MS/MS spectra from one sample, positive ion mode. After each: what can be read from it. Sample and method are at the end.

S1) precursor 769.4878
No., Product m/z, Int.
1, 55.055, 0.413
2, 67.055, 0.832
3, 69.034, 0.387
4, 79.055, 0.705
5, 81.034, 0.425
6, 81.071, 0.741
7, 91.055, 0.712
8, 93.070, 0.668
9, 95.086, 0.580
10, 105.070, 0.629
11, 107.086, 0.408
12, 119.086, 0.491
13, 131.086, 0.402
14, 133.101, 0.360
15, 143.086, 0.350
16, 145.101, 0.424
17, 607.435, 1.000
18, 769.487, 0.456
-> Mass differences fit C6H10O5 to 607.435. Small ions: 145.101 C11H13+, 143.086 C11H11+, 133.101 C10H13+, 131.086 C10H11+, 119.086 C9H11+, 107.086 C8H11+, 105.070 C8H9+, 95.086 C7H11+, 93.070 C7H9+, 91.055 C7H7+. Commonly read as 91.055 (benzyl or tropylium), though other structures fit. CE 27.5.

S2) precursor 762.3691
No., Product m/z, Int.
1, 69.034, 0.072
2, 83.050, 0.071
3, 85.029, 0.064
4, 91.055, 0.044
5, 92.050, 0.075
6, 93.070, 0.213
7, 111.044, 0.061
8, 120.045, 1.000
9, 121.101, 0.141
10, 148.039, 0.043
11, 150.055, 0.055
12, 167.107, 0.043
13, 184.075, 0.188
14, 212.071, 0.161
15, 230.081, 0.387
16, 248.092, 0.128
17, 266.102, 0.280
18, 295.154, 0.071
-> Small ions: 121.101 C9H13+, 111.044 C6H7O2+, 93.070 C7H9+, 92.050 C6H6N+. CE 27.5.

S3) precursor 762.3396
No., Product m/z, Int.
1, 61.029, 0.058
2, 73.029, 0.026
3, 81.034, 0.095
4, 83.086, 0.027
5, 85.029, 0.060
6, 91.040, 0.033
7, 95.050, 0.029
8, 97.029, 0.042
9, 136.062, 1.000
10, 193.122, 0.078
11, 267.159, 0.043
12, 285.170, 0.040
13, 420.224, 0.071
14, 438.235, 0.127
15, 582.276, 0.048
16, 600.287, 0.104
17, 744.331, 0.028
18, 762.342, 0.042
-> Mass differences fit C6H10O5 to 600.287, C12H20O10 to 438.235. Small ions: 136.062 C5H6N5+. Commonly read as 136.062 (protonated adenine), though other structures fit. CE 27.5.

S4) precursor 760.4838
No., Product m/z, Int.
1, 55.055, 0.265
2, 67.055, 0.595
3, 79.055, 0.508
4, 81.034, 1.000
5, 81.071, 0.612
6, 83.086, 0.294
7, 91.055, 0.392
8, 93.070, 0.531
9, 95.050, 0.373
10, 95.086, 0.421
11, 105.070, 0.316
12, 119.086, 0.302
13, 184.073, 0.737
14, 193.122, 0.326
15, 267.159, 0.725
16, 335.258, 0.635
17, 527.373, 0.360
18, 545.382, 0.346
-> Small ions: 119.086 C9H11+, 105.070 C8H9+, 95.086 C7H11+, 93.070 C7H9+, 91.055 C7H7+. Commonly read as 91.055 (benzyl or tropylium), though other structures fit. CE 27.5.

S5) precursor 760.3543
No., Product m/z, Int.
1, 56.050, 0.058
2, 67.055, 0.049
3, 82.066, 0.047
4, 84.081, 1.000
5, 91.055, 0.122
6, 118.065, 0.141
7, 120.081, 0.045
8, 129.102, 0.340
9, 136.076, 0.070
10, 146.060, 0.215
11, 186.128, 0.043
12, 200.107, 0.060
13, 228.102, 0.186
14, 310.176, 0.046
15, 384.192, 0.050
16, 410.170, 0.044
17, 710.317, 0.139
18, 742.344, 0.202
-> Mass differences fit H2O to 742.344. Small ions: 136.076 C8H10NO+, 129.102 C6H13N2O+, 118.065 C8H8N+, 91.055 C7H7+. CE 27.5.

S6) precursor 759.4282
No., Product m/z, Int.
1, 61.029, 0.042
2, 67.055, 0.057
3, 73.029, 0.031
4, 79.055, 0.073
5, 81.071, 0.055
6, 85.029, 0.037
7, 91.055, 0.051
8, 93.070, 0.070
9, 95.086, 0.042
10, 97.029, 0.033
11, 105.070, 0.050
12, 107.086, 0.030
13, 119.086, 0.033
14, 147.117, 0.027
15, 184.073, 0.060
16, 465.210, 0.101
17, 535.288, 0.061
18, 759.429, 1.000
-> Small ions: 147.117 C11H15+, 119.086 C9H11+, 107.086 C8H11+, 105.070 C8H9+, 97.029 C5H5O2+, 95.086 C7H11+, 93.070 C7H9+, 91.055 C7H7+. Commonly read as 91.055 (benzyl or tropylium), though other structures fit. CE 27.5.

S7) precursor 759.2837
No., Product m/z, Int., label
1, 65.039, 0.140, C5H5+
2, 85.029, 0.111, C4H5O2+
3, 91.055, 0.113, C7H7+
4, 93.070, 0.112, C7H9+
5, 97.029, 0.189, C5H5O2+
6, 110.037, 0.130, C6H6O2+•
7, 111.044, 0.198, C6H7O2+
8, 125.060, 0.153, C7H9O2+
9, 147.044, 0.241, C9H7O2+
10, 153.055, 0.616, C8H9O3+
11, 167.070, 0.399, C9H11O3+
12, 219.081, 0.111, C16H11O+
13, 287.055, 0.186, C15H11O6+
14, 303.049, 0.182, C15H11O7+
15, 307.096, 0.338, C19H15O4+
16, 339.123, 1.000, C20H19O5+
17, 351.122, 0.201, C21H19O5+
18, 351.244, 0.136, 
-> Ion formula probably C38H47O16+. Confidence 0.81. CE 27.5.

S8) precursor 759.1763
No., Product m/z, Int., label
1, 69.034, 0.082, C4H5O+
2, 81.034, 0.094, C5H5O+
3, 85.029, 0.116, C4H5O2+
4, 97.029, 0.062, C5H5O2+
5, 109.029, 0.070, C6H5O2+
6, 127.039, 0.088, C6H7O3+
7, 131.049, 0.091, C9H7O+
8, 132.057, 0.093, 
9, 153.018, 0.059, C7H5O4+
10, 161.060, 0.084, C10H9O2+
11, 167.070, 0.068, C9H11O3+
12, 192.078, 0.090, 
13, 217.049, 0.065, C12H9O4+
14, 245.045, 0.076, C13H9O5+
15, 273.039, 0.125, C14H9O6+
16, 301.034, 0.090, C15H9O7+
17, 461.087, 0.091, C25H17O9+
18, 511.123, 1.000, C26H23O11+
-> Ion formula probably C35H35O19+. Confidence 0.57. CE 27.5.

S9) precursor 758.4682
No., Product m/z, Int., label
1, 55.055, 0.274, C4H7+
2, 67.055, 0.884, C5H7+
3, 69.071, 0.417, C5H9+
4, 79.055, 0.607, C6H7+
5, 81.071, 1.000, C6H9+
6, 91.055, 0.464, C7H7+
7, 93.070, 0.842, C7H9+
8, 95.086, 0.371, C7H11+
9, 105.070, 0.294, C8H9+
10, 107.086, 0.564, C8H11+
11, 119.086, 0.265, C9H11+
12, 121.101, 0.279, C9H13+
13, 149.133, 0.344, C11H17+
14, 269.175, 0.933, C15H25O4+
15, 275.200, 0.391, C18H27O2+
16, 349.237, 0.326, C21H33O4+
17, 463.305, 0.857, C27H43O6+
18, 543.368, 0.616, 
-> Ion formula probably C39H68NO13+. Confidence 0.59. CE 27.5.

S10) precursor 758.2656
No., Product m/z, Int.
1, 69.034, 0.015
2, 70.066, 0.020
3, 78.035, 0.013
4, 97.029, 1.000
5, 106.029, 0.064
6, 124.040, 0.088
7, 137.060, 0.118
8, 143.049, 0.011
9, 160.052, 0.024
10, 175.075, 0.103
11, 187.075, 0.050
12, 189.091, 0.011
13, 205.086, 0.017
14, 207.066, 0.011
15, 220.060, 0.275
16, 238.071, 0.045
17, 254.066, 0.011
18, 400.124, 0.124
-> Candidate ion formulas, none certain: C37H44NO16+, score 0.75. If C37H44NO16+: main product ions: 400.124 C17H22NO10+, 238.071 C11H12NO5+, 220.060 C11H10NO4+, 187.075 C12H11O2+, 175.075 C11H11O2+, 137.060 C8H9O2+, 97.029 C5H5O2+. CE 27.5.

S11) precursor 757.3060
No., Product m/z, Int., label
1, 55.055, 0.067, C4H7+
2, 67.055, 0.088, C5H7+
3, 69.071, 0.061, C5H9+
4, 79.055, 0.128, C6H7+
5, 81.034, 0.058, C5H5O+
6, 81.071, 0.124, C6H9+
7, 91.055, 0.133, C7H7+
8, 93.070, 0.302, C7H9+
9, 95.086, 0.068, C7H11+
10, 105.070, 0.110, C8H9+
11, 107.086, 0.071, C8H11+
12, 119.086, 0.086, C9H11+
13, 121.101, 0.218, C9H13+
14, 131.085, 0.068, C10H11+
15, 149.096, 0.107, C10H13O+
16, 275.201, 0.138, C18H27O2+
17, 295.154, 0.059, C16H23O5+
18, 303.050, 1.000, C15H11O7+
-> Ion formula probably C39H49O15+. Confidence 0.78. CE 27.5.

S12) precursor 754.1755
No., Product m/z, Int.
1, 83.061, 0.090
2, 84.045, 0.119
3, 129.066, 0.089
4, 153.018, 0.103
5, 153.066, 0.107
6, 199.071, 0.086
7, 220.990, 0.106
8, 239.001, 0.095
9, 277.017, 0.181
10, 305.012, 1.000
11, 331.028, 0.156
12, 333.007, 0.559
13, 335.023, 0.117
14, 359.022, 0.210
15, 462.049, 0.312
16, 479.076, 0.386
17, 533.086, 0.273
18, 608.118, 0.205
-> Mass differences fit C6H10O4 to 608.118. Small ions: 153.066 C7H9N2O2+, 129.066 C5H9N2O2+. CE 27.5.

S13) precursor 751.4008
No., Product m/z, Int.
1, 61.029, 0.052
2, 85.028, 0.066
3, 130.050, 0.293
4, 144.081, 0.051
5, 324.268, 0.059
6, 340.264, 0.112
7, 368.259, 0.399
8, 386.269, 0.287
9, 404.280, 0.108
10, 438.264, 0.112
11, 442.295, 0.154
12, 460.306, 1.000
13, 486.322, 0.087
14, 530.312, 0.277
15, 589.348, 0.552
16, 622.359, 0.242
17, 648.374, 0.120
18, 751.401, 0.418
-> Mass differences fit C5H7NO3 to 622.359, C6H10O5 to 589.348. Small ions: 144.081 C10H10N+, 130.050 C5H8NO3+, 85.028 C4H5O2+, 61.029 C2H5O2+. Candidate ion formulas, none certain: C38H59N2O13+, score 0.25. CE 27.5.

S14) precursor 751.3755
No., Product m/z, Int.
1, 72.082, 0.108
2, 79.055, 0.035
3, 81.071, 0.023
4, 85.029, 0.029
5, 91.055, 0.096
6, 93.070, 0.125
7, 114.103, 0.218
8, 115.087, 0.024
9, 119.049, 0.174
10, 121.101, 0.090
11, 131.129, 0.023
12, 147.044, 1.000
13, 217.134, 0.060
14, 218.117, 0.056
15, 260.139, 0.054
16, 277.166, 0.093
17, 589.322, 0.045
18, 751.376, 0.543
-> Small ions: 121.101 C9H13+, 114.103 C5H12N3+, 93.070 C7H9+, 91.055 C7H7+. Candidate ion formulas, none certain: C36H55N4O13+, score 0.08. CE 27.5.

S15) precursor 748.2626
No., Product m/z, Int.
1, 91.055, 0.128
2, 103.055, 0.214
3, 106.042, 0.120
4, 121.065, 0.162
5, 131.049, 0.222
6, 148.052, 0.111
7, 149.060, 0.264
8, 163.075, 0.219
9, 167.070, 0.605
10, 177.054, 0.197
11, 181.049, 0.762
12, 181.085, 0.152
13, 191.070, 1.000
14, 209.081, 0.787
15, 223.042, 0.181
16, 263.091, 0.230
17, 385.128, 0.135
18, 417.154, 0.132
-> Small ions: 121.065 C8H9O+, 103.055 C8H7+, 91.055 C7H7+. Candidate ion formulas, none certain: C36H46NO14S+, score 0.10. CE 27.5.

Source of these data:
Organism listed for the study: Albizia julibrissin
MS platform: Q Exactive
Study: Reference metabolome of Albizia julibrissin, several tissues, redundant spectra removed
